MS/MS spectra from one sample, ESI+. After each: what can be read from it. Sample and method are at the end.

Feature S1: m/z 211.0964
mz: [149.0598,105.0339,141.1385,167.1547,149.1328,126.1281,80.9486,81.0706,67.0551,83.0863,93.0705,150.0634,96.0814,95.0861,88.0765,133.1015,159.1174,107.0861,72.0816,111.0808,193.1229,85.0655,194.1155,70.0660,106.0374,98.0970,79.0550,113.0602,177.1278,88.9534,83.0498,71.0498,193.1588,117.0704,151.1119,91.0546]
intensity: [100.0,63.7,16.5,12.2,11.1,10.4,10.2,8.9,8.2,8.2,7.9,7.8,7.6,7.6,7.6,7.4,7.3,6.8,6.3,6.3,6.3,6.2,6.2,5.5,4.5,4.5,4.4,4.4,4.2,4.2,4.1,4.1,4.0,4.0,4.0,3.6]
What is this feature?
C11H15O4+; most likely C11H14O4 as [M+H]+. No structure assigned. Observed at 228 s.
Fragment ions: 67.0551 C5H7+ (loss of C6H8O4); 71.0498 C4H7O+ (loss of C7H8O3); 79.0550 C6H7+ (loss of C5H8O4); 81.0706 C6H9+ (loss of C5H6O4); 83.0498 C5H7O+ (loss of C6H8O3); 83.0863 C6H11+ (loss of C5H4O4); 85.0655 C5H9O+ (loss of C6H6O3); 93.0705 C7H9+ (loss of C4H6O4); 95.0861 C7H11+ (loss of C4H4O4); 105.0339 C7H5O+ (loss of C4H10O3); 107.0861 C8H11+ (loss of C3H4O4); 111.0808 C7H11O+ (loss of C4H4O3); 113.0602 C6H9O2+ (loss of C5H6O2); 133.1015 C10H13+ (loss of CH2O4); 149.0598 C9H9O2+ (loss of C2H6O2)
Chance of each structure for C11H14O4 [M+H]+: 2-(2-Hydroxyethoxy)ethyl benzoate, O=C(OCCOCCO)c1ccccc1: 0.32; something else: 0.68

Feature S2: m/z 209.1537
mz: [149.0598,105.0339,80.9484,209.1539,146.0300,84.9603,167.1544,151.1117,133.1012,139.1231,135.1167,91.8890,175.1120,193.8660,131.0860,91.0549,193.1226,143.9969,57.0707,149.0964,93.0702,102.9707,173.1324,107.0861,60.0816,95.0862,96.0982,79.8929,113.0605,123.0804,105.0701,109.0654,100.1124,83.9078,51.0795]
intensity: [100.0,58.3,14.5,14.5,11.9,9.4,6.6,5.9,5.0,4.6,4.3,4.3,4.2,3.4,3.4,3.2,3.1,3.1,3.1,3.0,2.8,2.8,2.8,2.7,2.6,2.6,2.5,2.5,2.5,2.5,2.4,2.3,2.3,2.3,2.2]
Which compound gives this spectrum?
Tentative composition C13H21O2+. Much of the strong signal is not assigned to this ion. Observed at 226 s.

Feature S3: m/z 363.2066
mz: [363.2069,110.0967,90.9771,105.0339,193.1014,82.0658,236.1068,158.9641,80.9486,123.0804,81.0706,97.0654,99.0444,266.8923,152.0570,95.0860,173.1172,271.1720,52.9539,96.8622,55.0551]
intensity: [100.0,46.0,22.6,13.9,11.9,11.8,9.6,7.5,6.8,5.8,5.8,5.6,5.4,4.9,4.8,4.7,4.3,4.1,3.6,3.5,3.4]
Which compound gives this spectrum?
Tentatively Solifenacin, O=C(OC1CN2CCC1CC2)N1CCc2ccccc2C1c1ccccc1 (C23H26N2O2, [M+H]+). Observed at 227 s.
Fragment ions: 55.0551 C4H7+; 81.0706 C6H9+; 82.0658 C5H8N+; 95.0860 C7H11+; 97.0654 C6H9O+; 99.0444 C5H7O2+; 105.0339 C7H5O+; 110.0967 C7H12N+; 123.0804 C8H11O+; 193.1014 C15H13+ (loss of C8H14N2O2); 236.1068 C16H14NO+ (loss of C7H13NO); 363.2069 C23H27N2O2+ precursor
Chance of each structure for C23H26N2O2 [M+H]+: Solifenacin, O=C(OC1CN2CCC1CC2)N1CCc2ccccc2C1c1ccccc1: 0.63; O=C(OC1CN2CCC1CC2)C1NCc2ccccc2C1c1ccccc1: 0.05; something else: 0.32

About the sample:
Organism or sample type: Homo sapiens
Mass spectrometer: Q Exactive
Study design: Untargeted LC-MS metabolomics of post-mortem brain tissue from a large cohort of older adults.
This injection: material: brain tissue
Title: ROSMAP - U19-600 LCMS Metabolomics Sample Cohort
Keywords: brain
Repository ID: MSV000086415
